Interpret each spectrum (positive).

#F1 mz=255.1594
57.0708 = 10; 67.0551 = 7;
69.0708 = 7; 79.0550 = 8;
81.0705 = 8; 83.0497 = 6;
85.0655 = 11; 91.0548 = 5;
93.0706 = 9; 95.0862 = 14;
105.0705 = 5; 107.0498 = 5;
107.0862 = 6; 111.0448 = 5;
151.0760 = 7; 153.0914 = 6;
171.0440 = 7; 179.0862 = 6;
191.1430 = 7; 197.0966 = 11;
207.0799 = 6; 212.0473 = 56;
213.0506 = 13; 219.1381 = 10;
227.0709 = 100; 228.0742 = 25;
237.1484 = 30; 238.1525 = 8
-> Ion C14H23O4+, likely [M+H]+ of C14H22O4; structure open. Much of the strong signal is not assigned to this ion. It comes off at 13.3 min.

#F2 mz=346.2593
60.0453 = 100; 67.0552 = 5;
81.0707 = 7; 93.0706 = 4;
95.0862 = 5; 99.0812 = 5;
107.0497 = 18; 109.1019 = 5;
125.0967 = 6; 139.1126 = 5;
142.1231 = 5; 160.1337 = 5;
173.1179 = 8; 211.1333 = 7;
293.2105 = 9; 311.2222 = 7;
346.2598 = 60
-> Tentative composition C18H36NO5+. The call may need more than this one scan. It comes off at 13.3 min.
Peak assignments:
67.0552 C5H7+
81.0707 C6H9+
93.0706 C7H9+
95.0862 C7H11+
99.0812 C6H11O+
107.0497 C7H7O+
109.1019 C8H13+
125.0967 C8H13O+
139.1126 C9H15O+
160.1337 C8H18NO2+
173.1179 C9H17O3+
311.2222 C18H31O4+ (loss of H2O + NH3)
346.2598 C18H36NO5+ (precursor)

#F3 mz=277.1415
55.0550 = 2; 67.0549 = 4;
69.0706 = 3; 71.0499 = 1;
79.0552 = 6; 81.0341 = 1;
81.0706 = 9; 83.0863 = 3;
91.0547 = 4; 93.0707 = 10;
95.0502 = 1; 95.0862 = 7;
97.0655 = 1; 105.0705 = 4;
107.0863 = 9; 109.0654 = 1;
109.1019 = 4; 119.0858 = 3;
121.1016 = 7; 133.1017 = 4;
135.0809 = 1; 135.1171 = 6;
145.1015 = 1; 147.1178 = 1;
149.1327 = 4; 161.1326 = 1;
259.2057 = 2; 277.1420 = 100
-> Ion C14H22NaO4+, likely [M+Na]+ of C14H22O4; structure open. It comes off at 13.3 min.
Peak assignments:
55.0550 C4H7+
67.0549 C5H7+
69.0706 C5H9+
71.0499 C4H7O+
79.0552 C6H7+
81.0341 C5H5O+
81.0706 C6H9+
83.0863 C6H11+
91.0547 C7H7+
93.0707 C7H9+
95.0502 C6H7O+
95.0862 C7H11+
97.0655 C6H9O+
105.0705 C8H9+
107.0863 C8H11+
109.0654 C7H9O+
109.1019 C8H13+
119.0858 C9H11+
121.1016 C9H13+
133.1017 C10H13+
135.0809 C9H11O+
135.1171 C10H15+
145.1015 C11H13+
147.1178 C11H15+
149.1327 C11H17+
161.1326 C12H17+
277.1420 C14H22NaO4+ (precursor)

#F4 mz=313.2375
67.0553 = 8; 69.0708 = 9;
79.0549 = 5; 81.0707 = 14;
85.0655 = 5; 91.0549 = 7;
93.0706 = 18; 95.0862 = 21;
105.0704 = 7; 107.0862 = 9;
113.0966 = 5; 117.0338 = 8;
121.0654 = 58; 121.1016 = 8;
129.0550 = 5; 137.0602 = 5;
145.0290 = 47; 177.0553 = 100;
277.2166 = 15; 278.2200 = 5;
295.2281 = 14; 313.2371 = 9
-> Ion formula C18H33O4+; adduct and structure open. It comes off at 13.3 min.

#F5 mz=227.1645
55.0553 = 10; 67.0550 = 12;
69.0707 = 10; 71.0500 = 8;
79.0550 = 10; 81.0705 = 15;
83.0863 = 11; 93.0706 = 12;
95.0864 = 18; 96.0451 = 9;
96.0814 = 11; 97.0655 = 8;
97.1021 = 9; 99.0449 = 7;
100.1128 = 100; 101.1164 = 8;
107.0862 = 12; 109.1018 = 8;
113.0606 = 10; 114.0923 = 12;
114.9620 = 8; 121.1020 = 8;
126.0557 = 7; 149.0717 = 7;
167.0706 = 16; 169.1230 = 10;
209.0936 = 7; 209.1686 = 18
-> Ion C13H23O3+, likely [M+H]+ of C13H22O3; structure open. It comes off at 13.3 min.

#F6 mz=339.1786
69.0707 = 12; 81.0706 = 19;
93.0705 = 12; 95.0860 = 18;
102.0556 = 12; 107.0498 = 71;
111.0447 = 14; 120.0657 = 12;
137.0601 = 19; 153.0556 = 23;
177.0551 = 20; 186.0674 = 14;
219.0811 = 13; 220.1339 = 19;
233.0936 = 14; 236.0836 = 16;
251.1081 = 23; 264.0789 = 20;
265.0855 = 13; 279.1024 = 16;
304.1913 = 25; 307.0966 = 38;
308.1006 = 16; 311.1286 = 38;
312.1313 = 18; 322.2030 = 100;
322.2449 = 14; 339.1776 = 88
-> Small ions: 120.0657 C4H10NO3+, 111.0447 C6H7O2+, 107.0498 C7H7O+, 102.0556 C4H8NO2+, 95.0860 C7H11+, 93.0705 C7H9+, 81.0706 C6H9+, 69.0707 C5H9+. It comes off at 13.3 min.

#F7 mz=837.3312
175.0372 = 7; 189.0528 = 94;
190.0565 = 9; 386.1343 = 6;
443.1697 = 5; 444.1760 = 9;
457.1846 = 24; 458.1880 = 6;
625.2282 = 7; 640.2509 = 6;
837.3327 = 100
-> Ion C42H54NaO16+, likely [M+Na]+ of C42H54O16; structure open. It comes off at 13.3 min.
Peak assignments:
175.0372 C8H8NaO3+
189.0528 C9H10NaO3+
443.1697 C22H28NaO8+
457.1846 C23H30NaO8+
625.2282 C31H38NaO12+
837.3327 C42H54NaO16+ (precursor)

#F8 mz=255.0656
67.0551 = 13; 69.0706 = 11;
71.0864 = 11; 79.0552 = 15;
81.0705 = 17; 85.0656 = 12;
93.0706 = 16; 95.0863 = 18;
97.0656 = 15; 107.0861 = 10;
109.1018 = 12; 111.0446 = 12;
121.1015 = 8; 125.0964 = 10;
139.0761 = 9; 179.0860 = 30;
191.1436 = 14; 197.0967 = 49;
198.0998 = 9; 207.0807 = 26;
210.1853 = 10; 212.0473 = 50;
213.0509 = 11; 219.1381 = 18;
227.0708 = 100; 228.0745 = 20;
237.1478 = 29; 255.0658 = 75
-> Ion formula C15H11O4+; adduct and structure open. It comes off at 13.3 min.

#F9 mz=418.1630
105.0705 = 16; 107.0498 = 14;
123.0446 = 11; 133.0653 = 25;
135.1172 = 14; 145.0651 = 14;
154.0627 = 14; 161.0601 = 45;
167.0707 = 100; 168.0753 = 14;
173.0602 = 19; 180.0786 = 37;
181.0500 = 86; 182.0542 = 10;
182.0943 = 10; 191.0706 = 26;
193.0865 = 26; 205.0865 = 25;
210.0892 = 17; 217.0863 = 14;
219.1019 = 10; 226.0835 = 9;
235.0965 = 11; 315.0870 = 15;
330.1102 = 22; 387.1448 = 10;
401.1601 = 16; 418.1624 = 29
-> Small ions: 145.0651 C10H9O+, 135.1172 C10H15+, 123.0446 C7H7O2+, 107.0498 C7H7O+, 105.0705 C8H9+. It comes off at 13.4 min.

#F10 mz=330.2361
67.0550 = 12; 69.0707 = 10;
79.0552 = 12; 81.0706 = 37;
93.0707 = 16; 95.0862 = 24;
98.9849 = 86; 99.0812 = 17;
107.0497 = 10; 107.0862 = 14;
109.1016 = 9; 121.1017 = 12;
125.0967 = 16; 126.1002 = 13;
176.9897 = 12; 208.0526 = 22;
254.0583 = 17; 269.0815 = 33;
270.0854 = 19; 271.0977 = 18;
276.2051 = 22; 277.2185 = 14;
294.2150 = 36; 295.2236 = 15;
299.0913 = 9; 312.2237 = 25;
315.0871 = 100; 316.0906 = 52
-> Tentative composition C18H33O5+. The selected precursor is its M+1 isotope peak. It comes off at 13.4 min.

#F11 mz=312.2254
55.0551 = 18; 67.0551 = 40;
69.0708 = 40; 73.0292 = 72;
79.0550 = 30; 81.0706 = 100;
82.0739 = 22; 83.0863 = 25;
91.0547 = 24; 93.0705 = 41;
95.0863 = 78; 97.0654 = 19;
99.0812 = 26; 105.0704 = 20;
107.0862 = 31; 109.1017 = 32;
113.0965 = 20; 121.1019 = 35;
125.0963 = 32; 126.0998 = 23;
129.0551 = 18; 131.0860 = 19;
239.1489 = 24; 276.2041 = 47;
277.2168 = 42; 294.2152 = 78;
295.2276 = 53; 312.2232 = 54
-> Losses from the precursor: H2O to 294.2152, 2 H2O to 276.2041. Small ions: 113.0965 C7H13O+, 109.1017 C8H13+, 107.0862 C8H11+, 105.0704 C8H9+, 99.0812 C6H11O+, 97.0654 C6H9O+, 95.0863 C7H11+, 93.0705 C7H9+, 91.0547 C7H7+, 83.0863 C6H11+, 81.0706 C6H9+, 79.0550 C6H7+, 73.0292 C3H5O2+. Commonly read as 91.0547 (benzyl or tropylium), though other structures fit. It comes off at 13.4 min.

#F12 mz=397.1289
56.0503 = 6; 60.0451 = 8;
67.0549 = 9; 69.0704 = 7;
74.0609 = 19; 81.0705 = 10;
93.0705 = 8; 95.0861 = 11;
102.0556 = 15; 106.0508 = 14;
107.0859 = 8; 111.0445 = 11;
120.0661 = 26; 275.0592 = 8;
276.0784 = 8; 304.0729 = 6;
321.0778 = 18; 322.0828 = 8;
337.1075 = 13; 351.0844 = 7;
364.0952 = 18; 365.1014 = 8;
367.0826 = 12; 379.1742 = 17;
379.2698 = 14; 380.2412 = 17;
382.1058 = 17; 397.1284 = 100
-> Tentative composition C22H21O7+. It comes off at 13.4 min.

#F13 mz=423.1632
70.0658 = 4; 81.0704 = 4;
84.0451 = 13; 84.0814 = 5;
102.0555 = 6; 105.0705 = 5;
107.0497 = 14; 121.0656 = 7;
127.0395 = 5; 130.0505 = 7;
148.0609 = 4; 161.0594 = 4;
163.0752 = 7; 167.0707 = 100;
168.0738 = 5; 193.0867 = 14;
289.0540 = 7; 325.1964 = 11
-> Small ions: 130.0505 C5H8NO3+, 127.0395 C6H7O3+, 121.0656 C8H9O+, 107.0497 C7H7O+, 105.0705 C8H9+, 102.0555 C4H8NO2+, 84.0451 C4H6NO+. It comes off at 13.4 min.

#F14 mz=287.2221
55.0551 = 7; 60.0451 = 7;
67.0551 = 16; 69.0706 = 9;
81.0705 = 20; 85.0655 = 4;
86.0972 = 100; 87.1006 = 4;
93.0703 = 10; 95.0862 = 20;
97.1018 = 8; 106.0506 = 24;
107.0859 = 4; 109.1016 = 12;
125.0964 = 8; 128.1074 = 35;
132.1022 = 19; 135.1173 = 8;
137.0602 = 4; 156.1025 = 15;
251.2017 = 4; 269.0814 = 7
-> Small ions: 125.0964 C8H13O+, 109.1016 C8H13+, 97.1018 C7H13+, 95.0862 C7H11+, 86.0972 C5H12N+, 81.0705 C6H9+, 69.0706 C5H9+, 60.0451 C2H6NO+. Commonly read as 86.0972 (leucine or isoleucine immonium), though other structures fit. It comes off at 13.4 min.

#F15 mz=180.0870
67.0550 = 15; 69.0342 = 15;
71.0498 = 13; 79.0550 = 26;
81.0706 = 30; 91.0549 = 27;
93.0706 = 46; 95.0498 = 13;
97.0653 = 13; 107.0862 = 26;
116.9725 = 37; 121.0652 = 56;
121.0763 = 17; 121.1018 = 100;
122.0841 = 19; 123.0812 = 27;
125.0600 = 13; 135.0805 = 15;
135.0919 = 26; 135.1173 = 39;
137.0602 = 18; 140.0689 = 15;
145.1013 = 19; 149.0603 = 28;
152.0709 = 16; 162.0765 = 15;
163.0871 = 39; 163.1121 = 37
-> Tentative composition C6H14NO5+. The call may need more than this one scan. Much of the strong signal is not assigned to this ion. It comes off at 13.4 min.

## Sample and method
Organism or sample type: Cyrtopodium glutiniferum
MS platform: Q Exactive Plus
Preparation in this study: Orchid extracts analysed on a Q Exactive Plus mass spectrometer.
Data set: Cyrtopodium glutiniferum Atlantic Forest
